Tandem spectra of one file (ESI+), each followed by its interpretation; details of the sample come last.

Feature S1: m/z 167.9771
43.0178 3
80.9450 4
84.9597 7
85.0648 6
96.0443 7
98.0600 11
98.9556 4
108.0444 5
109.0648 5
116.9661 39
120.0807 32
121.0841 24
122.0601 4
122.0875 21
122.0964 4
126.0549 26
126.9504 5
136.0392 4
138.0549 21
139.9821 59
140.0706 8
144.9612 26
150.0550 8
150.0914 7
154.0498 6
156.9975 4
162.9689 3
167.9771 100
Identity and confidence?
Losses from the precursor: CO to 139.9821. Retention 104 s.

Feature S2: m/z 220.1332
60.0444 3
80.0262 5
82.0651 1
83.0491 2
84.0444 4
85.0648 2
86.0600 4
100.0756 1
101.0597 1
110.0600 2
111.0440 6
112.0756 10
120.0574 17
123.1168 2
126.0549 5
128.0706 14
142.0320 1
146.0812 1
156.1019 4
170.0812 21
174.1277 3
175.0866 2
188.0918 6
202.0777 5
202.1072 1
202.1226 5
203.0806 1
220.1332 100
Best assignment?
Ion C13H18NO2+, likely [M+H]+ of C13H17NO2; structure open. (p = 0.78). Retention 105 s.
Fragment ions: 220.1332 = C13H18NO2+ precursor | 202.1226 = C13H16NO+ | 174.1277 = C12H16N+ | 156.1019 = C8H14NO2+ | 128.0706 = C6H10NO2+ | 126.0549 = C6H8NO2+ | 123.1168 = C9H15+ | 120.0574 = C8H8O+• | 112.0756 = C6H10NO+ | 111.0440 = C6H7O2+ | 110.0600 = C6H8NO+ | 101.0597 = C5H9O2+ | 100.0756 = C5H10NO+ | 86.0600 = C4H8NO+ | 85.0648 = C5H9O+ | 84.0444 = C4H6NO+ | 83.0491 = C5H7O+ | 82.0651 = C5H8N+ | 80.0262 = C5H4O+• | 60.0444 = C2H6NO+

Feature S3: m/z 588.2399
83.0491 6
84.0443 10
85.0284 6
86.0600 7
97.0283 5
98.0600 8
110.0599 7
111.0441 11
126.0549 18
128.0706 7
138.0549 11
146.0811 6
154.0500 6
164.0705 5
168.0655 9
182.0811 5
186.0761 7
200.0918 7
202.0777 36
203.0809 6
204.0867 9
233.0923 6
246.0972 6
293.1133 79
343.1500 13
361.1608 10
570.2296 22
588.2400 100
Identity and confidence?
Losses from the precursor: H2O to 570.2296. Fragments with one fitting formula: 168.0655 C8H10NO3+, 154.0500 C7H8NO3+, 146.0811 C6H12NO3+, 138.0549 C7H8NO2+, 128.0706 C6H10NO2+, 126.0549 C6H8NO2+, 111.0441 C6H7O2+, 110.0599 C6H8NO+, 98.0600 C5H8NO+, 97.0283 C5H5O2+, 86.0600 C4H8NO+, 85.0284 C4H5O2+, 84.0443 C4H6NO+, 83.0491 C5H7O+. Tentative formulas, best first: C25H38N3O13+ 0.40. Retention 108 s.

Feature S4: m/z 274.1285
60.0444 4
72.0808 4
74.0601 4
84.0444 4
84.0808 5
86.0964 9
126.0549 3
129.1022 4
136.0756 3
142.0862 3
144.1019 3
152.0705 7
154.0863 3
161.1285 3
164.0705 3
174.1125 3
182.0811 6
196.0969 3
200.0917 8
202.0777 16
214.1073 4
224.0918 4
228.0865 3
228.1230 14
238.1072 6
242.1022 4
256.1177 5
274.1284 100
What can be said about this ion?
Ion C12H20NO6+, likely [M+H]+ of C12H19NO6; structure open. (p = 0.85). Retention 112 s.
Fragment ions: 274.1284 = C12H20NO6+ precursor | 256.1177 = C12H18NO5+ | 242.1022 = C11H16NO5+ | 238.1072 = C12H16NO4+ | 228.1230 = C11H18NO4+ | 228.0865 = C10H14NO5+ | 224.0918 = C11H14NO4+ | 214.1073 = C10H16NO4+ | 200.0917 = C9H14NO4+ | 196.0969 = C10H14NO3+ | 182.0811 = C9H12NO3+ | 174.1125 = C8H16NO3+ | 164.0705 = C9H10NO2+ | 154.0863 = C8H12NO2+ | 152.0705 = C8H10NO2+ | 144.1019 = C7H14NO2+ | 142.0862 = C7H12NO2+ | 136.0756 = C8H10NO+ | 126.0549 = C6H8NO2+ | 86.0964 = C5H12N+ | 84.0808 = C5H10N+ | 84.0444 = C4H6NO+ | 74.0601 = C3H8NO+ | 72.0808 = C4H10N+ | 60.0444 = C2H6NO+

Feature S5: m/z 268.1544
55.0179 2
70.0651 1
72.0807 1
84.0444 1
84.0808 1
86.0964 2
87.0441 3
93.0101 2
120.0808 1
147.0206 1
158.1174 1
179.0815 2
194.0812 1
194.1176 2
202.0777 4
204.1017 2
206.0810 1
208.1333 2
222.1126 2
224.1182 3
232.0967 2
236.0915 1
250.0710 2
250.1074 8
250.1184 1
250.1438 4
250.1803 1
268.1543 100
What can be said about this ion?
Ion formula probably C14H22NO4+. This scan alone may not settle the call. (p = 0.85). Retention 117 s.
Fragment ions: 268.1543 = C14H22NO4+ precursor | 250.1438 = C14H20NO3+ | 222.1126 = C12H16NO3+ | 208.1333 = C12H18NO2+ | 206.0810 = C11H12NO3+ | 204.1017 = C12H14NO2+ | 194.1176 = C11H16NO2+ | 194.0812 = C10H12NO3+ | 158.1174 = C8H16NO2+ | 120.0808 = C8H10N+ | 87.0441 = C4H7O2+ | 86.0964 = C5H12N+ | 84.0808 = C5H10N+ | 84.0444 = C4H6NO+ | 72.0807 = C4H10N+ | 70.0651 = C4H8N+ | 55.0179 = C3H3O+
Candidates for C14H21NO4 [M+H]+, with the chance of each: 3,5-diethoxycarbonyl-1,4-dihydrocollidine, CCOC(=O)C1=C(C)NC(C)=C(C(=O)OCC)C1C: 17% | Aspersitin, CCC(C)C(=O)C1=C(N)C(C)(O)C(=O)C(C)=C1OC: 6% | other: 77%

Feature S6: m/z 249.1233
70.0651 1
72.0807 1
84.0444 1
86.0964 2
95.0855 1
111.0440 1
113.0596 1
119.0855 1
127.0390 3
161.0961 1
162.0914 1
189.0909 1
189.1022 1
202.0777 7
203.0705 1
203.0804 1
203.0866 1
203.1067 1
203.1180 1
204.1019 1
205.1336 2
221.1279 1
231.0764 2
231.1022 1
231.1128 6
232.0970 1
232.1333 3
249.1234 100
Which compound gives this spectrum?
Ion formula probably C13H17N2O3+. (p = 0.57). Retention 118 s.
Fragment ions: 249.1234 = C13H17N2O3+ precursor | 232.0970 = C13H14NO3+ | 231.1128 = C13H15N2O2+ | 221.1279 = C12H17N2O2+ | 205.1336 = C12H17N2O+ | 204.1019 = C12H14NO2+ | 203.1180 = C12H15N2O+ | 203.0705 = C12H11O3+ | 189.1022 = C11H13N2O+ | 189.0909 = C12H13O2+ | 162.0914 = C10H12NO+ | 161.0961 = C11H13O+ | 127.0390 = C6H7O3+ | 119.0855 = C9H11+ | 113.0596 = C6H9O2+ | 111.0440 = C6H7O2+ | 95.0855 = C7H11+ | 86.0964 = C5H12N+ | 84.0444 = C4H6NO+ | 72.0807 = C4H10N+ | 70.0651 = C4H8N+

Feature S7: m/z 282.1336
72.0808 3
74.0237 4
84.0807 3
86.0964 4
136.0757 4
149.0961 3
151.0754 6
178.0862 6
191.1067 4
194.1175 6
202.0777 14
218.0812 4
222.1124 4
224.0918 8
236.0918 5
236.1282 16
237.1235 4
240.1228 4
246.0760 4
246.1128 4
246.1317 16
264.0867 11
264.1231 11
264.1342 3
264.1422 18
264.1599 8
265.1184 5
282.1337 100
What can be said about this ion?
Ion C14H20NO5+, likely [M+H]+ of C14H19NO5; structure open. Likely class: Carboxylic acids and derivatives. This scan alone may not settle the call. (p = 0.90). Retention 122 s.
Fragment ions: 282.1337 = C14H20NO5+ precursor | 264.1231 = C14H18NO4+ | 246.1128 = C14H16NO3+ | 240.1228 = C12H18NO4+ | 236.1282 = C13H18NO3+ | 236.0918 = C12H14NO4+ | 224.0918 = C11H14NO4+ | 222.1124 = C12H16NO3+ | 218.0812 = C12H12NO3+ | 194.1175 = C11H16NO2+ | 191.1067 = C12H15O2+ | 178.0862 = C10H12NO2+ | 151.0754 = C9H11O2+ | 149.0961 = C10H13O+ | 136.0757 = C8H10NO+ | 86.0964 = C5H12N+ | 84.0807 = C5H10N+ | 74.0237 = C2H4NO2+ | 72.0808 = C4H10N+

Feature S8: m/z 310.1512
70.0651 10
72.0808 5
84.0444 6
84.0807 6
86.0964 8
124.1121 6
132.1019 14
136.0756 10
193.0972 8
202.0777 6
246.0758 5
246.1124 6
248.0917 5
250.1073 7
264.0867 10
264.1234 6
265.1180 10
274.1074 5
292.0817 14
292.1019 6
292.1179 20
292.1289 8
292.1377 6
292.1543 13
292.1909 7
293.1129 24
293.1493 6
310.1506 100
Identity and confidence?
Probably not a sample metabolite as such: calcium adduct ion, CaC15H28NOS+. (p = 0.55). Retention 126 s.

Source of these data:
Source given for the study: environmental samples
Material: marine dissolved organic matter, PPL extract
Method: laboratory 19
Extract: PPL solid-phase extraction
Study: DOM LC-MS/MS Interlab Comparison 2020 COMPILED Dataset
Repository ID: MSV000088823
